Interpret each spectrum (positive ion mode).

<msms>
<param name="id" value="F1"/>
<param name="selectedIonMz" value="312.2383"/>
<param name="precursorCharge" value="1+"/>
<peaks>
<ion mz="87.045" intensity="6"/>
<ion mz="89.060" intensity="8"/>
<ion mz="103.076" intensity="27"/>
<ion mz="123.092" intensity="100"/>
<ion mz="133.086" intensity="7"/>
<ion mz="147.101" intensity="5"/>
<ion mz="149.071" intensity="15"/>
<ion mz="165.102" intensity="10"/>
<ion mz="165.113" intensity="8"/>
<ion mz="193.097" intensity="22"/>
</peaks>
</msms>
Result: By mass alone: 89.060 C4H9O2+, 87.045 C4H7O2+. tR 2.3 min.

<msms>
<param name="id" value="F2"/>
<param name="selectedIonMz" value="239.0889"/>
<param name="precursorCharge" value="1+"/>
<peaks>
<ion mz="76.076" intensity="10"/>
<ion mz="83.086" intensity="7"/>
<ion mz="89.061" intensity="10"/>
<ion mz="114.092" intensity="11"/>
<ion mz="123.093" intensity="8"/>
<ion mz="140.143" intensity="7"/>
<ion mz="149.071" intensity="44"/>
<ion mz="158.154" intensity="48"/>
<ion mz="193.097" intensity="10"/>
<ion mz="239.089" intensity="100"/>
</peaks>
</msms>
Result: Tentative composition C10H16NaO5+. This ion alone may not settle the call. Much of the strong signal is not assigned to this ion. tR 2.2 min.

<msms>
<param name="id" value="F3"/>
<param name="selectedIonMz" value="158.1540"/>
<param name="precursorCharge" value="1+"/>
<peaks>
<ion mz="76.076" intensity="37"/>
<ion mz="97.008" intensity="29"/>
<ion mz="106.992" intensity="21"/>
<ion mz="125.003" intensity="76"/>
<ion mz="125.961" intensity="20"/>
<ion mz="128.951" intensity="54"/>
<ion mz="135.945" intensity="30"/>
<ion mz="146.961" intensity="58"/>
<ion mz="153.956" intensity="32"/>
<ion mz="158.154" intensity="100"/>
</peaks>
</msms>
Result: Likely formula C9H19NO ([M+H]+, ion C9H20NO+). Much of the strong signal is not assigned to this ion. tR 2.3 min.

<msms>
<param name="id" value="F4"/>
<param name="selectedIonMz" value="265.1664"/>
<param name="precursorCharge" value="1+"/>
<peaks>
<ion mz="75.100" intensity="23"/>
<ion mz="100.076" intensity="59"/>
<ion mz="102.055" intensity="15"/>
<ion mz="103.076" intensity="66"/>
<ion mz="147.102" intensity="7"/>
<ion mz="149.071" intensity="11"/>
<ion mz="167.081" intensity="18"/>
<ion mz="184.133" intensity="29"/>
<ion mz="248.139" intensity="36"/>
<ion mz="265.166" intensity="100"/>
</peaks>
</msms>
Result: Tentative composition C13H21N4O2+. This scan alone may not settle the call. tR 2.2 min.
Assigned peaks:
  m/z 100.076 C5H10NO+
  m/z 102.055 C4H8NO2+
  m/z 103.076 C5H11O2+
  m/z 149.071 C8H9N2O+
  m/z 167.081 C8H11N2O2+ loss of C5H10N2
  m/z 184.133 C10H18NO2+ loss of C3H3N3
  m/z 248.139 C13H18N3O2+ loss of NH3
  m/z 265.166 C13H21N4O2+ (precursor)

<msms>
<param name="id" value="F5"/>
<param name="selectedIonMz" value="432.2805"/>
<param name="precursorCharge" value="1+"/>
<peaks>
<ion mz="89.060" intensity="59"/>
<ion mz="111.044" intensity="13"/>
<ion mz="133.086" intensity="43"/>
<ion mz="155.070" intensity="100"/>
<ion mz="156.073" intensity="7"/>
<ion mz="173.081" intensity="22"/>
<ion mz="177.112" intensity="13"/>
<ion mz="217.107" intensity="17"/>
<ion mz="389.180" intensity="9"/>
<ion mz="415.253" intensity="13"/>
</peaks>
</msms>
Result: Tentatively Nonaethylene glycol, OCCOCCOCCOCCOCCOCCOCCOCCOCCO (C18H38O10, [M+NH4]+). Class: Organooxygen compounds. tR 2.2 min.
Chance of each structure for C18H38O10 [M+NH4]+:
  Nonaethylene glycol, OCCOCCOCCOCCOCCOCCOCCOCCOCCO, p=0.59
  something else, p=0.41
Assigned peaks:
  m/z 89.060 C4H9O2+
  m/z 111.044 C6H7O2+
  m/z 133.086 C6H13O3+
  m/z 173.081 C8H13O4+
  m/z 177.112 C8H17O4+
  m/z 217.107 C10H17O5+
  m/z 415.253 C18H39O10+ loss of NH3

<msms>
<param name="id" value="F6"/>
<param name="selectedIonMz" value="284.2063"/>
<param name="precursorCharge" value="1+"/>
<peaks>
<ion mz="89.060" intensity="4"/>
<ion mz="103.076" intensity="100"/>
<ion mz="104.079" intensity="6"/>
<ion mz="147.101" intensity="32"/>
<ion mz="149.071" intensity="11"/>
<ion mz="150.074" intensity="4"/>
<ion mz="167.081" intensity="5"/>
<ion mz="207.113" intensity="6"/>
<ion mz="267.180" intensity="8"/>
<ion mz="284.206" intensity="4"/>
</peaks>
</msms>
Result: [M+NH4]+ of C12H26O6, probably 2,5,8,11,14,17-Hexaoxaoctadecane, COCCOCCOCCOCCOCCOC. tR 2.3 min.
Chance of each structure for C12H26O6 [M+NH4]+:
  2,5,8,11,14,17-Hexaoxaoctadecane, COCCOCCOCCOCCOCCOC, p=0.81
  something else, p=0.19
Assigned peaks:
  m/z 89.060 C4H9O2+
  m/z 103.076 C5H11O2+
  m/z 147.101 C7H15O3+
  m/z 267.180 C12H27O6+ loss of NH3
  m/z 284.206 C12H30NO6+ (precursor)

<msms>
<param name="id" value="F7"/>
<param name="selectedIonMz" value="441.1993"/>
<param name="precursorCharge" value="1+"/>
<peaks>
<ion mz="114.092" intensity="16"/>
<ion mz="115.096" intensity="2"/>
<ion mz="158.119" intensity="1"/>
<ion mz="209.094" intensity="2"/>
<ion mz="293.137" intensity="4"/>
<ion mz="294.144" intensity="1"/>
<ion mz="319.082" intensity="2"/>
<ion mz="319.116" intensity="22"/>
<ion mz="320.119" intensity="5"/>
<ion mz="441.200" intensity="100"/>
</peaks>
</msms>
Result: Tentatively moxicoumone, Cc1cc(=O)oc2cc(OCCN3CCOCC3)cc(OCCN3CCOCC3)c12 (C22H30N2O6, [M+Na]+). tR 2.3 min.
Chance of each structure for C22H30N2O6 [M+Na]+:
  moxicoumone, Cc1cc(=O)oc2cc(OCCN3CCOCC3)cc(OCCN3CCOCC3)c12, p=0.59
  something else, p=0.41
Assigned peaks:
  m/z 114.092 C6H12NO+
  m/z 441.200 C22H30N2NaO6+ (precursor)

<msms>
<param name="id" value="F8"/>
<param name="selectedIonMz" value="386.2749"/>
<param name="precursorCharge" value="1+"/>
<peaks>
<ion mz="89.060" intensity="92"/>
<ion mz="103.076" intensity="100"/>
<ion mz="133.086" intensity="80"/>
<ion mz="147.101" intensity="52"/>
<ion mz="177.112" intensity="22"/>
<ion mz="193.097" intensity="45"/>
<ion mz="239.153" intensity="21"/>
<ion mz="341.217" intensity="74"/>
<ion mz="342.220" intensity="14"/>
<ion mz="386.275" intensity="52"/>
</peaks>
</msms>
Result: Tentative composition C17H40NO8+. tR 2.3 min.
Assigned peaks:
  m/z 89.060 C4H9O2+
  m/z 103.076 C5H11O2+
  m/z 133.086 C6H13O3+
  m/z 147.101 C7H15O3+
  m/z 177.112 C8H17O4+
  m/z 341.217 C15H33O8+ loss of C2H7N
  m/z 386.275 C17H40NO8+ (precursor)

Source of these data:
Sample origin: Homo sapiens
Mass spectrometer: Q Exactive
Preparation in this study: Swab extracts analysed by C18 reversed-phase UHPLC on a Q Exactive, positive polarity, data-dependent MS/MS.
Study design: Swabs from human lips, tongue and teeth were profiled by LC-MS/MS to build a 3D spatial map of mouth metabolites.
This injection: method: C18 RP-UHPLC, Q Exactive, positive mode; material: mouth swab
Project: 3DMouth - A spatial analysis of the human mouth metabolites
